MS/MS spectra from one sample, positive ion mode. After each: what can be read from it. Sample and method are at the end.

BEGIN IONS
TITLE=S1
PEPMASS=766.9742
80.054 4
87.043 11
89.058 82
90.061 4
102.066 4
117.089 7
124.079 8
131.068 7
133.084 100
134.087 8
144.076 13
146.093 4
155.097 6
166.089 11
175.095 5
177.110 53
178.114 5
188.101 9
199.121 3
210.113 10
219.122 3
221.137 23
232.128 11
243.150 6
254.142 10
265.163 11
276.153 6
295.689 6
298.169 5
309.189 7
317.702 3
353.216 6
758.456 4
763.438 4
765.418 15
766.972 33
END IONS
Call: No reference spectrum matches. No confident formula. Small ions: 89.058 C4H9O2+, 87.043 C4H7O2+. Commonly read as 89.058 (polyethylene glycol unit), though other structures fit. RT = 4.0 min

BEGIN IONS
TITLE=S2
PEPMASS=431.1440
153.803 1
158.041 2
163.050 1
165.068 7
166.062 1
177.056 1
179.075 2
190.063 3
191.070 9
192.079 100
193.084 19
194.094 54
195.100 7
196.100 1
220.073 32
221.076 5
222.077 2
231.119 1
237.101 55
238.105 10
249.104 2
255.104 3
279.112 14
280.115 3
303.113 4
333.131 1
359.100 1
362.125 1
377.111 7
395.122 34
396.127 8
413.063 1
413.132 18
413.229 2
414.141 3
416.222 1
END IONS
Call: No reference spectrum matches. Tentative formulas, best first: C21H23N2O8+, score 0.32. Losses from the precursor: H2O to 413.132, 2 H2O to 395.122. RT = 3.0 min

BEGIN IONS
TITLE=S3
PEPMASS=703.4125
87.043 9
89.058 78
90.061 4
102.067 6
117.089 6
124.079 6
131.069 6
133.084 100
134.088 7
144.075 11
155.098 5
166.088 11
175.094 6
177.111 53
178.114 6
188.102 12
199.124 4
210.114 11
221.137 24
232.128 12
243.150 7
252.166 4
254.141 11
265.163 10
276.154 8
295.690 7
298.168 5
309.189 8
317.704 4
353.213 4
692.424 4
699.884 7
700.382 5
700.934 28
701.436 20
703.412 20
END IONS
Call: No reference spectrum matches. No confident formula. Small ions: 89.058 C4H9O2+, 87.043 C4H7O2+. Commonly read as 89.058 (polyethylene glycol unit), though other structures fit. RT = 3.9 min

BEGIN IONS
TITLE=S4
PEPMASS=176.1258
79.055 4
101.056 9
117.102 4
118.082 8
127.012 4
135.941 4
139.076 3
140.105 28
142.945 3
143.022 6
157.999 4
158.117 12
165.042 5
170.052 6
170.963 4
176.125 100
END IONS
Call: Ion formula probably C8H18NO3+. RT = 0.5 min

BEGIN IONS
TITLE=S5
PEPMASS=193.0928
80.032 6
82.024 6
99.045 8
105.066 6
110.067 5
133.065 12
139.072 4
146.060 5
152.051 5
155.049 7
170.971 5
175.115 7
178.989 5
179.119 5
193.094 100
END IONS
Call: Ion formula probably C8H14N2NaO2+. This scan alone may not settle the call. RT = 2.1 min

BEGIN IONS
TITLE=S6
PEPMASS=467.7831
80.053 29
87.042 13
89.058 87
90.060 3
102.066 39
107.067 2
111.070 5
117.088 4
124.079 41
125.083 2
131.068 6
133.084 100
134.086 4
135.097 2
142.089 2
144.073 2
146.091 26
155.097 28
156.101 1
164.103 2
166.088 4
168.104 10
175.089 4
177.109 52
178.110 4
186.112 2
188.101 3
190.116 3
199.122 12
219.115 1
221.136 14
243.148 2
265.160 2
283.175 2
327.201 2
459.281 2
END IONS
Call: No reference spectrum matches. No confident formula. Small ions: 89.058 C4H9O2+, 87.042 C4H7O2+. Commonly read as 89.058 (polyethylene glycol unit), though other structures fit. RT = 4.1 min

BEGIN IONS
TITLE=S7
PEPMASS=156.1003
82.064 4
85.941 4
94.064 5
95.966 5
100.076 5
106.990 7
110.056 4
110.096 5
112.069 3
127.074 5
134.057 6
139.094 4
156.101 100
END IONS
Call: Ion formula probably C8H14NO2+. This scan alone may not settle the call. RT = 2.1 min

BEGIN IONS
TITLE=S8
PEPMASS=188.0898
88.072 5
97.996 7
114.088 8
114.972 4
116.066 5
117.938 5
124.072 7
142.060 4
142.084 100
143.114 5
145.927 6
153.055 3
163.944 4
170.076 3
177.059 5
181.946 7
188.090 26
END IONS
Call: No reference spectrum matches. Tentative formulas, best first: C8H14NO4+, score 0.75. Top candidate: [M+H]+ of C8H13NO4. Losses from the precursor: CH2O2 to 142.084. RT = 2.0 min

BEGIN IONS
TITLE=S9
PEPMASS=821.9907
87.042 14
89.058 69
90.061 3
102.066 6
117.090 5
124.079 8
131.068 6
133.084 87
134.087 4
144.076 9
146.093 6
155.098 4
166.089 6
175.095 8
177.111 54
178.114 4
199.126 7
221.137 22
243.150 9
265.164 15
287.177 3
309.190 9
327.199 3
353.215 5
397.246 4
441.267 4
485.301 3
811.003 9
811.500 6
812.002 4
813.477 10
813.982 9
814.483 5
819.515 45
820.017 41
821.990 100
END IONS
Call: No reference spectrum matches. No confident formula. Small ions: 89.058 C4H9O2+, 87.042 C4H7O2+. Commonly read as 89.058 (polyethylene glycol unit), though other structures fit. RT = 4.0 min

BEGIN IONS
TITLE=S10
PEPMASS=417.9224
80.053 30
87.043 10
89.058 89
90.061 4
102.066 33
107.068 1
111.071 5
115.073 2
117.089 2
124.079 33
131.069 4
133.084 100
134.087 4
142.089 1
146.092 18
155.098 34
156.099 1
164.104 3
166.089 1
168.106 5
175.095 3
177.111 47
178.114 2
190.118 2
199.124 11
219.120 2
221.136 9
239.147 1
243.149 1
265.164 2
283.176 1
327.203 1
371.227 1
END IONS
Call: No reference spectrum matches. No confident formula. Small ions: 89.058 C4H9O2+, 87.043 C4H7O2+. Commonly read as 89.058 (polyethylene glycol unit), though other structures fit. RT = 3.8 min

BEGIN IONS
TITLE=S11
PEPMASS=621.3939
87.042 9 C4H7O2+
89.058 82 C4H9O2+
124.078 6
133.084 100 C6H13O3+
134.088 6
144.076 22
166.089 16
175.094 6 C8H15O4+
177.110 57 C8H17O4+
178.113 6
188.102 13
210.114 12
221.136 20 C10H21O5+
232.128 15
254.141 16
265.165 9
276.153 12
298.168 6
393.968 7
475.990 6
477.987 8
540.007 14
558.018 6
604.369 10 C30H54NO11+ loss of NH3
612.882 61
613.381 37
613.884 15
615.359 64
615.861 34
616.362 12
621.395 70 precursor
END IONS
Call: Ion formula probably C30H57N2O11+. This ion alone may not settle the call. Estimated probability 0.79. RT = 3.8 min

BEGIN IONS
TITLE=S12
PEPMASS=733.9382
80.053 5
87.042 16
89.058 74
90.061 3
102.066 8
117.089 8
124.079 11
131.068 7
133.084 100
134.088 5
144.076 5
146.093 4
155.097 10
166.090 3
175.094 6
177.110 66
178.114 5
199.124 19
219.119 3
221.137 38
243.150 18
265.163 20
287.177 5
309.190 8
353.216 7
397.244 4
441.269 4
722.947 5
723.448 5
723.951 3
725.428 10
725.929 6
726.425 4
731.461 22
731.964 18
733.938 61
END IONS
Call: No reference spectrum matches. No confident formula. Small ions: 89.058 C4H9O2+, 87.042 C4H7O2+. Commonly read as 89.058 (polyethylene glycol unit), though other structures fit. RT = 3.9 min

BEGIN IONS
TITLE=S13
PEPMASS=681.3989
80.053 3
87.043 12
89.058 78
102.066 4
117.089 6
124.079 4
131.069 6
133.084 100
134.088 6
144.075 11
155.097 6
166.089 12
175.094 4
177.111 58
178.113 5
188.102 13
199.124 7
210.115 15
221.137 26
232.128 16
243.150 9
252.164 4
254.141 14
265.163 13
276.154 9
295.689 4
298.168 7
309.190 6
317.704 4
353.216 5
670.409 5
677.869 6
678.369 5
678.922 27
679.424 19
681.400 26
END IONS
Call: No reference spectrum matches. No confident formula. Small ions: 89.058 C4H9O2+, 87.043 C4H7O2+. Commonly read as 89.058 (polyethylene glycol unit), though other structures fit. RT = 3.8 min

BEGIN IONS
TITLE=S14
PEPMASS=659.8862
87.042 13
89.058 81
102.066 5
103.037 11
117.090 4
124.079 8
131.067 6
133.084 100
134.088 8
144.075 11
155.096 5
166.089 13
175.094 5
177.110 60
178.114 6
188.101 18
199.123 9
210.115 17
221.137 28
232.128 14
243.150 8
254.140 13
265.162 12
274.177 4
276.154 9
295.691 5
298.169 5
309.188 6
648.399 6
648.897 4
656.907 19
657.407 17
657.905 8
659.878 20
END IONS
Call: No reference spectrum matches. No confident formula. Small ions: 103.037 C4H7O3+, 89.058 C4H9O2+, 87.042 C4H7O2+. Commonly read as 89.058 (polyethylene glycol unit), though other structures fit. RT = 3.8 min

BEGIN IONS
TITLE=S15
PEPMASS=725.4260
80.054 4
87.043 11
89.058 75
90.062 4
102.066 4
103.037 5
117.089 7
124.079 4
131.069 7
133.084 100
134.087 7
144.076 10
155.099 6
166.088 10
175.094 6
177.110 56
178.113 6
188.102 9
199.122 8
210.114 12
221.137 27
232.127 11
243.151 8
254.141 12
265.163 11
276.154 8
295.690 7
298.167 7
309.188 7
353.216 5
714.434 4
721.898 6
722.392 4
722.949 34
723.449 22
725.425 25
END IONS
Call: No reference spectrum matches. No confident formula. Small ions: 89.058 C4H9O2+, 87.043 C4H7O2+. Commonly read as 89.058 (polyethylene glycol unit), though other structures fit. RT = 3.9 min

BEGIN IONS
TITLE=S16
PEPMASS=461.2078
113.057 8
120.083 12
128.000 6
151.036 6
155.068 11
170.055 7
179.022 8
226.006 7
240.085 7
241.138 12
242.098 100
242.138 9 C12H20NO4+
243.102 29
245.102 7
257.038 8 C7H10N2NaO7+
282.108 7
282.143 14
286.084 6 C10H17NNaO7+
310.142 7
321.143 6 C16H21N2O5+
332.084 9
334.105 9 C11H21NNaO9+
348.027 6
367.040 7
399.098 6
END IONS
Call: Ion formula probably C18H34N2NaO10+. This ion alone may not settle the call. Estimated probability 0.72. RT = 1.7 min

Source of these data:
Organism or sample type: Homo sapiens
Mass spectrometer: maXis
Study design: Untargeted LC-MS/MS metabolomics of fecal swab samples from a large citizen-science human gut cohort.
Clinical group: unhealthy (not otherwise specified)
Material: feces
Extract: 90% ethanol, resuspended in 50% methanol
Data set: AmericanGut3K dataset
Tags: Fecal
